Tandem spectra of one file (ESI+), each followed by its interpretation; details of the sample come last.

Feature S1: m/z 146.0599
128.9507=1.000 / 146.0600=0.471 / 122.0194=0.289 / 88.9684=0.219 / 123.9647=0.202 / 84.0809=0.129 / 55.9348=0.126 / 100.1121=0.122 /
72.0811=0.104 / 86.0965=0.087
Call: The ion is C9H8NO+. Much of the strong signal is not assigned to this ion. RT 2.0 min.

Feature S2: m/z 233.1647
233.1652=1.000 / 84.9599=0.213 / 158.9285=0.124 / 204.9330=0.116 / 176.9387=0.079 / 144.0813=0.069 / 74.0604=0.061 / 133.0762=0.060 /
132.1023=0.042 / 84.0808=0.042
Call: Ion formula probably C14H21N2O+. Another ion of the same compound would help confirm this. RT 2.0 min.

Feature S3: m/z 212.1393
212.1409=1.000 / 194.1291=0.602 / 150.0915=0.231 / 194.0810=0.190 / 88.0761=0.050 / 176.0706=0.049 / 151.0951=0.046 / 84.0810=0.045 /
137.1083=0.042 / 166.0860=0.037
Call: Ion formula probably C10H18N3O2+. RT 2.0 min.
Peaks:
212.1409: C10H18N3O2+ (precursor)
194.1291: C10H16N3O+
166.0860: C9H12NO2+
150.0915: C9H12NO+
137.1083: C8H13N2+
88.0761: C4H10NO+
84.0810: C5H10N+

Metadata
Sample origin: Rattus norvegicus
Acquired on: Q Exactive
Preparation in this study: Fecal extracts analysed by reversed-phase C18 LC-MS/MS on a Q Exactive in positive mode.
Material: feces
Treatment: prebiotic diet
Dataset: ONR Primary - Rat - fecal
Tags: ONR, Stool, metabolomics, sleep, GNPS
Repository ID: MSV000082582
